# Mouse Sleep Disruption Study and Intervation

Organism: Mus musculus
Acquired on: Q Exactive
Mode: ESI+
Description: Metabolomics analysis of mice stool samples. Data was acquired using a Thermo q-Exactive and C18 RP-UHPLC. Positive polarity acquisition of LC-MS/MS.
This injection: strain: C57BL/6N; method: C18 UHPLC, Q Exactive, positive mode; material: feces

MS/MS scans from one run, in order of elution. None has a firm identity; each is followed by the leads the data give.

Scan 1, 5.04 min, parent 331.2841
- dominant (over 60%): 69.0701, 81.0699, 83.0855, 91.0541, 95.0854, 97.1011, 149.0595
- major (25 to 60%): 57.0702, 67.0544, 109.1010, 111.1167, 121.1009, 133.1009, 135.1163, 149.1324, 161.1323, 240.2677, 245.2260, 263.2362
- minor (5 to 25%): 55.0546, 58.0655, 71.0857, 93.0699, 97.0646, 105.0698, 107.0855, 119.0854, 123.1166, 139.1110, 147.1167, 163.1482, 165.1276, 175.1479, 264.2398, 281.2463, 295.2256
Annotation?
Ion C19H39O4+, likely [M+H]+ of C19H38O4; structure open. Likely class: Fatty Acyls. (p = 0.98).
Candidates for C19H38O4 [M+H]+, with the chance of each: methyl 9,18-dihydroxyoctadecanoate, COC(=O)CCCCCCCC(O)CCCCCCCCCO 14% | methyl 10,18-dihydroxyoctadecanoate, COC(=O)CCCCCCCCC(O)CCCCCCCCO 13% | methyl 9,10-dihydroxyoctadecanoate, CCCCCCCCC(O)C(O)CCCCCCCC(=O)OC 4% | not listed 69%
Peak formulas, by exact mass: 281.2463 = C18H33O2+ (CH6O2 lost) | 263.2362 = C18H31O+ (CH8O3 lost) | 245.2260 = C18H29+ (CH10O4 lost) | 175.1479 = C13H19+ | 165.1276 = C11H17O+ | 163.1482 = C12H19+ | 161.1323 = C12H17+ | 149.1324 = C11H17+ | 147.1167 = C11H15+ | 139.1110 = C9H15O+ | 135.1163 = C10H15+ | 133.1009 = C10H13+ | 123.1166 = C9H15+ | 121.1009 = C9H13+ | 119.0854 = C9H11+ | 111.1167 = C8H15+ | 109.1010 = C8H13+ | 107.0855 = C8H11+ | 105.0698 = C8H9+ | 97.1011 = C7H13+ | 97.0646 = C6H9O+ | 95.0854 = C7H11+ | 93.0699 = C7H9+ | 91.0541 = C7H7+ | 83.0855 = C6H11+ | 81.0699 = C6H9+ | 71.0857 = C5H11+ | 69.0701 = C5H9+ | 67.0544 = C5H7+ | 57.0702 = C4H9+ | 55.0546 = C4H7+

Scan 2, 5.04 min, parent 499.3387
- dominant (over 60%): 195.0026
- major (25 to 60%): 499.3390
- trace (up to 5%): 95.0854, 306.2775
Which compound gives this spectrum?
Ion formula probably C31H47O5+. A better scan would help confirm this. Some main peaks are unassigned, so the spectrum may be mixed.

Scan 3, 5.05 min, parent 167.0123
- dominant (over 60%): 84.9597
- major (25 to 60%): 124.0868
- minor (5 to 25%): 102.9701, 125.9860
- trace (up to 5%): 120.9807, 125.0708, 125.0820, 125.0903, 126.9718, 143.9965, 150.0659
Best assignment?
Likely calcium adduct ion: CaC5H7N2O2+. (p = 0.89)

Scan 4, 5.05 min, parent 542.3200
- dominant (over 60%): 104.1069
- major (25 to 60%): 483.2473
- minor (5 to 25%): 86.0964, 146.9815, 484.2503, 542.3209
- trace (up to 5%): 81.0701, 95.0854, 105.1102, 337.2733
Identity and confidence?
Ion C26H50NNaO7P+, likely [M+Na]+ of C26H50NO7P; structure open. Likely class: Glycerophospholipids. (p = 0.96).
Peak formulas, by exact mass: 542.3209 = C26H50NNaO7P+ (precursor) | 483.2473 = C23H41NaO7P+ (C3H9N lost) | 146.9815 = C2H5NaO4P+ | 104.1069 = C5H14NO+ | 86.0964 = C5H12N+

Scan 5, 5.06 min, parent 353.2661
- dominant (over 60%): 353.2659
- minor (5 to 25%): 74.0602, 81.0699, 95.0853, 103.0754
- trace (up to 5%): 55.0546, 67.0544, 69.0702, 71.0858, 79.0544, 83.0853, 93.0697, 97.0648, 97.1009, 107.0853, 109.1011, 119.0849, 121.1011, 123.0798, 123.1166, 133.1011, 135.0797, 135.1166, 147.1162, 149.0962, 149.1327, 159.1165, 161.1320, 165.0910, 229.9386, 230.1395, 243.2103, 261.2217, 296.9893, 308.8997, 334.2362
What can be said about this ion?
Ion formula probably C19H38NaO4+. (p = 0.76).
Peak formulas, by exact mass: 353.2659 = C19H38NaO4+ (precursor) | 261.2217 = C18H29O+ (CH9NaO3 lost) | 243.2103 = C18H27+ | 161.1320 = C12H17+ | 159.1165 = C12H15+ | 149.1327 = C11H17+ | 149.0962 = C10H13O+ | 147.1162 = C11H15+ | 135.1166 = C10H15+ | 135.0797 = C9H11O+ | 133.1011 = C10H13+ | 123.1166 = C9H15+ | 123.0798 = C8H11O+ | 121.1011 = C9H13+ | 119.0849 = C9H11+ | 109.1011 = C8H13+ | 107.0853 = C8H11+ | 103.0754 = C5H11O2+ | 97.1009 = C7H13+ | 97.0648 = C6H9O+ | 95.0853 = C7H11+ | 93.0697 = C7H9+ | 83.0853 = C6H11+ | 81.0699 = C6H9+ | 79.0544 = C6H7+ | 71.0858 = C5H11+ | 69.0702 = C5H9+ | 67.0544 = C5H7+ | 55.0546 = C4H7+

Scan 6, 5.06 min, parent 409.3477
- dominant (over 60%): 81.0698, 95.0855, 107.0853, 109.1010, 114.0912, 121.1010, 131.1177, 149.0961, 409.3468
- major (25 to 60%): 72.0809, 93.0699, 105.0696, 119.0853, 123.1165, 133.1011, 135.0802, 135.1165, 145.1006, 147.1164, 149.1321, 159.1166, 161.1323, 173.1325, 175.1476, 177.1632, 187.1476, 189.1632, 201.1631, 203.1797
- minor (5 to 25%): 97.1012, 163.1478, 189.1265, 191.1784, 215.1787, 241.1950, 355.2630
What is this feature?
Fragments with one fitting formula: 173.1325 C13H17+, 163.1478 C12H19+, 161.1323 C12H17+, 159.1166 C12H15+, 149.1321 C11H17+, 147.1164 C11H15+, 145.1006 C11H13+, 135.1165 C10H15+, 133.1011 C10H13+, 123.1165 C9H15+, 121.1010 C9H13+, 119.0853 C9H11+, 109.1010 C8H13+, 107.0853 C8H11+, 105.0696 C8H9+, 97.1012 C7H13+, 95.0855 C7H11+, 93.0699 C7H9+, 81.0698 C6H9+, 72.0809 C4H10N+.

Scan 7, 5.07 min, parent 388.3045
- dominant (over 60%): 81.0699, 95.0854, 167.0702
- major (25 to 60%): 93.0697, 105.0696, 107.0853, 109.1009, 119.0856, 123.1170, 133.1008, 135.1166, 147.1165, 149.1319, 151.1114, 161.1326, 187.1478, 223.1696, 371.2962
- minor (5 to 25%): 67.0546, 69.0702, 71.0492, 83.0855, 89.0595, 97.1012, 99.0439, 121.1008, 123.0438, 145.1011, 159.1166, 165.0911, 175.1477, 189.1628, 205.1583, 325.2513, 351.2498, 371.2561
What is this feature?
Tentative formulas, best first: C21H42NO5+ 0.53. Under C21H42NO5+: assigned ions: 205.1583 C14H21O+, 189.1628 C14H21+, 187.1478 C14H19+, 175.1477 C13H19+, 167.0702 C9H11O3+, 165.0911 C10H13O2+, 161.1326 C12H17+, 159.1166 C12H15+, 151.1114 C10H15O+, 149.1319 C11H17+, 147.1165 C11H15+, 145.1011 C11H13+, 135.1166 C10H15+, 133.1008 C10H13+, 123.1170 C9H15+, 123.0438 C7H7O2+, 121.1008 C9H13+, 119.0856 C9H11+, 109.1009 C8H13+, 107.0853 C8H11+, 105.0696 C8H9+, 99.0439 C5H7O2+, 97.1012 C7H13+, 95.0854 C7H11+, 93.0697 C7H9+, 83.0855 C6H11+, 81.0699 C6H9+, 71.0492 C4H7O+, 69.0702 C5H9+, 67.0546 C5H7+.

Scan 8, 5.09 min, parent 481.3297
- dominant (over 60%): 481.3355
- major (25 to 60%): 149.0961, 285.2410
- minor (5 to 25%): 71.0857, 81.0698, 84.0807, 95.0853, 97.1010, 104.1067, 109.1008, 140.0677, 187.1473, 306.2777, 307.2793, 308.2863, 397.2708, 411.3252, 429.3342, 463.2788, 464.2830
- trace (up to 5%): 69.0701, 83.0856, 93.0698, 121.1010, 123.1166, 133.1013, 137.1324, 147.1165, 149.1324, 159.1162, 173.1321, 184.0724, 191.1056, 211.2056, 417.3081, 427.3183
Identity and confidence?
Fragments with one fitting formula: 173.1321 C13H17+, 159.1162 C12H15+, 149.1324 C11H17+, 147.1165 C11H15+, 137.1324 C10H17+, 133.1013 C10H13+, 123.1166 C9H15+, 121.1010 C9H13+, 109.1008 C8H13+, 104.1067 C5H14NO+, 97.1010 C7H13+, 95.0853 C7H11+, 93.0698 C7H9+, 84.0807 C5H10N+, 83.0856 C6H11+, 81.0698 C6H9+, 71.0857 C5H11+, 69.0701 C5H9+.

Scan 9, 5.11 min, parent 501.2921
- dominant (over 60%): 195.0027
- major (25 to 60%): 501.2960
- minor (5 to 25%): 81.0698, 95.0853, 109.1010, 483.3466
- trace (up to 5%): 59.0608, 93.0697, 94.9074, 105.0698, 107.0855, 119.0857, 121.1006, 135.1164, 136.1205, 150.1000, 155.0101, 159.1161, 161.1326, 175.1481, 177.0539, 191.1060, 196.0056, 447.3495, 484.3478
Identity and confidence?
Fragments with one fitting formula: 109.1010 C8H13+, 95.0853 C7H11+, 81.0698 C6H9+.

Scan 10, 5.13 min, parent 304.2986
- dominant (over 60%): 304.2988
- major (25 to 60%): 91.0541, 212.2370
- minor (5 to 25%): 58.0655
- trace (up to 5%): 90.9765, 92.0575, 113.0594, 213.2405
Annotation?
[M]+ of C21H38N; probably Benzododecinium, CCCCCCCCCCCC[N+](C)(C)Cc1ccccc1 or a near isomer. Likely class: Benzene and substituted derivatives. (p = 0.83).
Candidates for C21H38N [M]+, with the chance of each: Benzododecinium, CCCCCCCCCCCC[N+](C)(C)Cc1ccccc1 83% | not listed 17%
Peak formulas, by exact mass: 304.2988 = C21H38N+ (precursor) | 212.2370 = C14H30N+ (C7H8 lost) | 91.0541 = C7H7+ | 58.0655 = C3H8N+

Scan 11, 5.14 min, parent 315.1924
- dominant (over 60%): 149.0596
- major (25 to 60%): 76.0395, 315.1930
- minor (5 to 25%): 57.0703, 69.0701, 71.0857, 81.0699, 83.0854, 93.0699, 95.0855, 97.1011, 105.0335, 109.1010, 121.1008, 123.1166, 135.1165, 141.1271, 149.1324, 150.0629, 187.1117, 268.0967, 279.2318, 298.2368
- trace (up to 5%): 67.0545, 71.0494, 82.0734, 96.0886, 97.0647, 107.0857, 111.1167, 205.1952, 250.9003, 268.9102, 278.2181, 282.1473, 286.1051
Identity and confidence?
Ion C20H27O3+, likely [M+H]+ of C20H26O3; structure open. (p = 0.83).
Candidates for C20H26O3 [M+H]+, with the chance of each: CC(C)c1ccc2c(c1)C(=O)CC1C(C)(C(=O)O)CCCC21C 15% | CC(C)c1ccc2c(c1)C(=O)CC1C(C)(OC=O)CCCC21C 5% | not listed 80%
Peak formulas, by exact mass: 315.1930 = C20H27O3+ (precursor) | 187.1117 = C13H15O+ | 149.1324 = C11H17+ | 149.0596 = C9H9O2+ | 141.1271 = C9H17O+ | 135.1165 = C10H15+ | 123.1166 = C9H15+ | 121.1008 = C9H13+ | 111.1167 = C8H15+ | 109.1010 = C8H13+ | 105.0335 = C7H5O+ | 97.1011 = C7H13+ | 95.0855 = C7H11+ | 93.0699 = C7H9+ | 83.0854 = C6H11+ | 81.0699 = C6H9+ | 71.0857 = C5H11+ | 69.0701 = C5H9+ | 67.0545 = C5H7+ | 57.0703 = C4H9+
